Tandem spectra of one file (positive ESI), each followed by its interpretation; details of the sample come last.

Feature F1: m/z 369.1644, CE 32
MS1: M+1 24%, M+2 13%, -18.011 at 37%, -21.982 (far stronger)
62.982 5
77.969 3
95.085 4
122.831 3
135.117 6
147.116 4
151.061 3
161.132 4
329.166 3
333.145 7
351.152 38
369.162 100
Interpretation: Mass differences fit 2 H2O to 333.145. Low-mass fragments fit 161.132 C12H17+, 147.116 C11H15+, 135.117 C10H15+, 95.085 C7H11+. tR 11.2 min.

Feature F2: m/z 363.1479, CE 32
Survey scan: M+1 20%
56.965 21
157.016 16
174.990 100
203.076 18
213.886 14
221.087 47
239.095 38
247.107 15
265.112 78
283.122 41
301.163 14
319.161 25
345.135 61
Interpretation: Reads as calcium adduct ion (CaC15H30NO4Cl+). Estimated probability 0.68. tR 11.2 min.

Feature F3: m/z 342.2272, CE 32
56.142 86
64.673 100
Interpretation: Ion formula C18H32NO5+; adduct and structure open. A better scan would help confirm this. Some main peaks are unassigned, so the spectrum may be mixed. tR 11.2 min.

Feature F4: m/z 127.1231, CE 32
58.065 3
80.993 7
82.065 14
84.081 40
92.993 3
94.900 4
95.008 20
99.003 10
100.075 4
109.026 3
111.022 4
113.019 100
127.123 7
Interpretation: Low-mass fragments fit 84.081 C5H10N+, 82.065 C5H8N+. The spectrum may be mixed. tR 11.2 min.

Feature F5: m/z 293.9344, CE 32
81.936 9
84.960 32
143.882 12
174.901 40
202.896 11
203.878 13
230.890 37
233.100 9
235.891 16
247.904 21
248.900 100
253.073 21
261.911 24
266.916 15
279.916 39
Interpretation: Reads as inorganic or metal-containing ion. Estimated probability 0.80. tR 11.2 min.

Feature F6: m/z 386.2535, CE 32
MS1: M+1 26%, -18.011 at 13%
86.096 10 C5H12N+
87.081 25 C5H11O+
89.120 3
115.076 14 C6H11O2+
116.106 4 C6H14NO+
134.118 18 C6H16NO2+
151.075 6 C9H11O2+
155.107 7 C9H15O2+
169.086 24 C9H13O3+
181.088 7
183.101 4
197.081 10 C10H13O4+
241.107 9 C12H17O5+
297.170 54 C16H25O5+
354.174 8
386.256 100 C20H36NO6+ precursor
Interpretation: Ion formula probably C20H36NO6+. Estimated probability 0.82. tR 11.2 min.

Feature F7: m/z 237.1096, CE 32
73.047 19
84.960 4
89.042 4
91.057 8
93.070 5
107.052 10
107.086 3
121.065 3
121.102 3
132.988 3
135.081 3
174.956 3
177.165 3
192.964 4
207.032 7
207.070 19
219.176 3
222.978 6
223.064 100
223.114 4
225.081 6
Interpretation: Reads as siloxane background ion. Estimated probability 0.95. The spectrum may be mixed. tR 11.2 min.

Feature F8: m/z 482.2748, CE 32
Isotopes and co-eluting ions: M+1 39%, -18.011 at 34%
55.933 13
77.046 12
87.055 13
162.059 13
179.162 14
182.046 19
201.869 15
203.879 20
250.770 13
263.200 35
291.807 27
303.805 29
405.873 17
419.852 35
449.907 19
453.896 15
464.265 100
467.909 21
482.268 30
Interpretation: Ion formula C25H40NO8+; adduct and structure open. A better scan would help confirm this. Some main peaks are unassigned, so the spectrum may be mixed. tR 11.2 min.

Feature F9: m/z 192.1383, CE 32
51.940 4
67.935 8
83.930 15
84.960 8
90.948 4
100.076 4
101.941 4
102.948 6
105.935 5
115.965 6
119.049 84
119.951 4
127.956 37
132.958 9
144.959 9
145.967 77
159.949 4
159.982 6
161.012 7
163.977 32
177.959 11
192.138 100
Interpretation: Ion formula C12H18NO+; adduct and structure open. The spectrum may be mixed. tR 11.2 min.

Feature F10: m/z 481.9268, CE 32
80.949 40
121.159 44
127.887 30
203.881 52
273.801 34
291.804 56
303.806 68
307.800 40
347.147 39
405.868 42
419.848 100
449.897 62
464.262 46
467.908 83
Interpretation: Reads as inorganic or metal-containing ion. Estimated probability 0.65. The spectrum may be mixed. tR 11.2 min.

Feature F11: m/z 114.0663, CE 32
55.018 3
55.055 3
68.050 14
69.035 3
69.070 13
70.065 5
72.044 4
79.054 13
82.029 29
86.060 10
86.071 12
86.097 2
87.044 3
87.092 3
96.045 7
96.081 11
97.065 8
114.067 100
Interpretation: Ion formula C4H8N3O+; adduct and structure open. The spectrum may be mixed. tR 11.2 min.

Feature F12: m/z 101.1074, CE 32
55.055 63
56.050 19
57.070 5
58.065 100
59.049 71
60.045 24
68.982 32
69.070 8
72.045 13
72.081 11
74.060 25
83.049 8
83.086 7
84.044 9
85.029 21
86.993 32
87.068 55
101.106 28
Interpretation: Ion formula C5H13N2+; adduct and structure open. Another ion of the same compound would help confirm this. Some main peaks are unassigned, so the spectrum may be mixed. The spectrum may be mixed. tR 11.2 min.

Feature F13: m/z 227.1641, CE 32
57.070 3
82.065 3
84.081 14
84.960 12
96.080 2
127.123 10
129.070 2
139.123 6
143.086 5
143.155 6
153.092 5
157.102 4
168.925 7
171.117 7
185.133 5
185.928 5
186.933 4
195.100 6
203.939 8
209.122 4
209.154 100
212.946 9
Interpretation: Mass differences fit H2O to 209.154. The spectrum may be mixed. tR 11.3 min.

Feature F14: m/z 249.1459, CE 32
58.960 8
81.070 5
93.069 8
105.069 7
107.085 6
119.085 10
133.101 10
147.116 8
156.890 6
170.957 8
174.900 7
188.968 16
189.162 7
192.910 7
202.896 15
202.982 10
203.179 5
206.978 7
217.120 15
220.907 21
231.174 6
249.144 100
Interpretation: Mass differences fit CH4O to 217.120. Low-mass fragments fit 107.085 C8H11+, 81.070 C6H9+. The spectrum may be mixed. tR 11.3 min.

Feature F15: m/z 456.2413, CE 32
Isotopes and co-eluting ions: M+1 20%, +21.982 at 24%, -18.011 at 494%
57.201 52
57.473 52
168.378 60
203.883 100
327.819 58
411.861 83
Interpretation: Ion formula probably C23H38NO6S+. Another ion of the same compound would help confirm this. Some main peaks are unassigned, so the spectrum may be mixed. tR 11.3 min.

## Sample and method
Organism or sample type: Homo sapiens
Acquired on: Thermo Q Exactive HF-X Orbitrap
Clinical group: low semen quality
Material: seminal plasma
Birth outcome: Live birth
Sample: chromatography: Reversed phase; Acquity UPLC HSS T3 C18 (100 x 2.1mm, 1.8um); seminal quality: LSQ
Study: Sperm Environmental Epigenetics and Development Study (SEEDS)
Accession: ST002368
